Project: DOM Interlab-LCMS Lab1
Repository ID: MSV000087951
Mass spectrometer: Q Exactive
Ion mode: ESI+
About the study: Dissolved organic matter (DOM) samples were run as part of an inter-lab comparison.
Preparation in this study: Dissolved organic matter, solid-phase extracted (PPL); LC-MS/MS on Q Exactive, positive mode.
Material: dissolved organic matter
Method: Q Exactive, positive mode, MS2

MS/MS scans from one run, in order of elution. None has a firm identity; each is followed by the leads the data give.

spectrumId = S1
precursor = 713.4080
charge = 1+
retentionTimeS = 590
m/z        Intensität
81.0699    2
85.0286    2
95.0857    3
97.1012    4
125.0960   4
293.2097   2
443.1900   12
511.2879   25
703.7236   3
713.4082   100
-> Ion C35H62NaO13+, likely [M+Na]+ of C35H62O13; structure open.
Annotated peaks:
- 81.0699 = C6H9+
- 85.0286 = C4H5O2+
- 95.0857 = C7H11+
- 97.1012 = C7H13+
- 125.0960 = C8H13O+
- 293.2097 = C16H30NaO3+
- 443.1900 = C19H32NaO10+
- 511.2879 = C25H44NaO9+
- 713.4082 = C35H62NaO13+ precursor

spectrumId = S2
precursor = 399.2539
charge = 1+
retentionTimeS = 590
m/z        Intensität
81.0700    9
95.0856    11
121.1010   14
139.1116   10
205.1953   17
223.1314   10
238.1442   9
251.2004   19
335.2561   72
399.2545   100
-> By mass alone: 139.1116 C9H15O+, 95.0856 C7H11+, 81.0700 C6H9+.

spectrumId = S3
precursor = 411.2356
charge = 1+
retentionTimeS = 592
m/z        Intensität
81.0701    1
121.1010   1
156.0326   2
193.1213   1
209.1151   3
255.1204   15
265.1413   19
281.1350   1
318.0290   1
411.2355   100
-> Tentative composition C20H36NaO7+.
Annotated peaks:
- 81.0701 = C6H9+
- 209.1151 = C10H18NaO3+
- 255.1204 = C11H20NaO5+
- 265.1413 = C13H22NaO4+
- 411.2355 = C20H36NaO7+ precursor

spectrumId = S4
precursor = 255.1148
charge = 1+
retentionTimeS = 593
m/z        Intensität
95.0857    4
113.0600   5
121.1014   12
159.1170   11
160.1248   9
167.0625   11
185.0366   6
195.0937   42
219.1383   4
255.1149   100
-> Tentative composition C14H20ClO2+.
Annotated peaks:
- 95.0857 = C7H11+
- 113.0600 = C6H9O2+
- 159.1170 = C12H15+ (loss of C2H5ClO2)
- 160.1248 = C12H16+•
- 167.0625 = C10H12Cl+ (loss of C4H8O2)
- 185.0366 = C9H10ClO2+ (loss of C5H10)
- 195.0937 = C12H16Cl+ (loss of C2H4O2)
- 219.1383 = C14H19O2+ (loss of HCl)
- 255.1149 = C14H20ClO2+ precursor

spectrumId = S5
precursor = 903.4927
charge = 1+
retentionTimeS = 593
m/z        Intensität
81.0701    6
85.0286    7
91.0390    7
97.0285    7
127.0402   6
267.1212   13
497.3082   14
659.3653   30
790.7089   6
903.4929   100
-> By mass alone: 97.0285 C5H5O2+, 91.0390 C3H7O3+, 85.0286 C4H5O2+, 81.0701 C6H9+.

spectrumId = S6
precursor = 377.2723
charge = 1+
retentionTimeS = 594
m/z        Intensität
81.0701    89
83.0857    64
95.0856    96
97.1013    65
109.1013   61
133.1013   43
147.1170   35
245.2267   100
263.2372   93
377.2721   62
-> Tentative formulas, best first: C20H41O4S+ 0.89. Top candidate: [M+H]+ of C20H40O4S. If C20H41O4S+: fragment formulas: 263.2372 C18H31O+, 245.2267 C18H29+, 147.1170 C11H15+, 133.1013 C10H13+, 109.1013 C8H13+, 97.1013 C7H13+, 95.0856 C7H11+, 83.0857 C6H11+, 81.0701 C6H9+.

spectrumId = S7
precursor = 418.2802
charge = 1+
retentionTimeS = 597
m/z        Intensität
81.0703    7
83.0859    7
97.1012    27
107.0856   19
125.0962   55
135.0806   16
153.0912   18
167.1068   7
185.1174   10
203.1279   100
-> Ion C21H40NO7+, likely [M+NH4]+ of C21H36O7; structure open. Class: Carboxylic acids and derivatives.
Annotated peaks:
- 81.0703 = C6H9+
- 83.0859 = C6H11+
- 97.1012 = C7H13+
- 107.0856 = C8H11+
- 125.0962 = C8H13O+
- 135.0806 = C9H11O+
- 153.0912 = C9H13O2+
- 167.1068 = C10H15O2+
- 185.1174 = C10H17O3+
- 203.1279 = C10H19O4+

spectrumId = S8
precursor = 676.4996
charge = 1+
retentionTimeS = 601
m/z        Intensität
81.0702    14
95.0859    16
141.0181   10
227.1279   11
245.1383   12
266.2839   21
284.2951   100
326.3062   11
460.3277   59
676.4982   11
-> Ion C36H70NO10+, likely [M+H]+ of C36H69NO10; structure open.
Annotated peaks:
- 81.0702 = C6H9+
- 95.0859 = C7H11+
- 141.0181 = C6H5O4+
- 227.1279 = C12H19O4+
- 245.1383 = C12H21O5+
- 266.2839 = C18H36N+
- 284.2951 = C18H38NO+
- 326.3062 = C20H40NO2+
- 460.3277 = C24H46NO7+
- 676.4982 = C36H70NO10+ precursor

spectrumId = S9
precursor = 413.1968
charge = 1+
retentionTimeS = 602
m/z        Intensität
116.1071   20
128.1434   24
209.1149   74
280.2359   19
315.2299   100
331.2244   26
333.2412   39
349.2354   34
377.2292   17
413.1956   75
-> Tentative composition C19H34NaO6S+.
Annotated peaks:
- 209.1149 = C10H18NaO3+
- 315.2299 = C19H32NaO2+ (loss of H2O4S)
- 331.2244 = C19H32NaO3+ (loss of H2O3S)
- 333.2412 = C19H34NaO3+ (loss of SO3)
- 349.2354 = C19H34NaO4+ (loss of O2S)
- 413.1956 = C19H34NaO6S+ precursor

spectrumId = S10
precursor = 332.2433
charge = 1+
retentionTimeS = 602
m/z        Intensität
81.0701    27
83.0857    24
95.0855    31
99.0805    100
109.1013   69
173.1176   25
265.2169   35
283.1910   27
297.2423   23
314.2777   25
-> Ion C17H34NO5+, likely [M+NH4]+ of C17H30O5; structure open.
Annotated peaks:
- 81.0701 = C6H9+
- 83.0857 = C6H11+
- 95.0855 = C7H11+
- 99.0805 = C6H11O+
- 109.1013 = C8H13+
- 173.1176 = C9H17O3+
- 283.1910 = C16H27O4+ (loss of CH7NO)

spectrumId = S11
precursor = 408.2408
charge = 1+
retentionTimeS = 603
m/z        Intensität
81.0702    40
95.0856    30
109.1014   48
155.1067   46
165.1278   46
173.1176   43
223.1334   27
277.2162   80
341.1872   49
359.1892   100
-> Tentative composition C19H38NO6S+. This scan alone may not settle the call.
Annotated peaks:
- 81.0702 = C6H9+
- 95.0856 = C7H11+
- 109.1014 = C8H13+
- 155.1067 = C9H15O2+
- 165.1278 = C11H17O+
- 173.1176 = C9H17O3+
- 223.1334 = C13H19O3+
- 277.2162 = C18H29O2+
- 359.1892 = C18H31O5S+ (loss of CH7NO)

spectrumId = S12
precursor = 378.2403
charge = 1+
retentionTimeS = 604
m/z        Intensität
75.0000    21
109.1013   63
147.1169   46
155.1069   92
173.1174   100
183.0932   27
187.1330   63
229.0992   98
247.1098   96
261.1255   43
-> Tentative formulas, best first: C18H37NO5P+ 0.65. Top candidate: [M+H]+ of C18H36NO5P. If C18H37NO5P+: fragment formulas: 261.1255 C12H22O4P+, 247.1098 C11H20O4P+, 155.1069 C9H15O2+, 147.1169 C11H15+, 109.1013 C8H13+.

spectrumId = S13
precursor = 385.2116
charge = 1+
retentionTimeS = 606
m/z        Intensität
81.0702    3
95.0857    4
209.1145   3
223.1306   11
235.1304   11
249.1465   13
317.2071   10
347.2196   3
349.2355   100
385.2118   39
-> Ion C19H35ClNaO4+, likely [M+Na]+ of C19H35ClO4; structure open.
Annotated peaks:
- 95.0857 = C7H11+
- 223.1306 = C11H20NaO3+
- 235.1304 = C12H20NaO3+
- 249.1465 = C13H22NaO3+
- 349.2355 = C19H34NaO4+ (loss of HCl)
- 385.2118 = C19H35ClNaO4+ precursor

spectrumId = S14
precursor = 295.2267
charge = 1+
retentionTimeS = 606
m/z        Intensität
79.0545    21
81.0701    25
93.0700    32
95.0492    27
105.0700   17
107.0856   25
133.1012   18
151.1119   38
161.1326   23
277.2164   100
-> A weak lead: FA 18:3;O, C18H30O3, [M+H]+.
Annotated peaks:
- 79.0545 = C6H7+
- 81.0701 = C6H9+
- 93.0700 = C7H9+
- 95.0492 = C6H7O+
- 105.0700 = C8H9+
- 107.0856 = C8H11+
- 133.1012 = C10H13+
- 151.1119 = C10H15O+
- 161.1326 = C12H17+
- 277.2164 = C18H29O2+ (loss of H2O)

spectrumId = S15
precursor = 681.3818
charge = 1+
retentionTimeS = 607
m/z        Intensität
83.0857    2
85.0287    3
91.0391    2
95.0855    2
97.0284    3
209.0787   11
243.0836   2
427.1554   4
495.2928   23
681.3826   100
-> By mass alone: 97.0284 C5H5O2+, 95.0855 C7H11+, 91.0391 C3H7O3+, 85.0287 C4H5O2+, 83.0857 C6H11+.
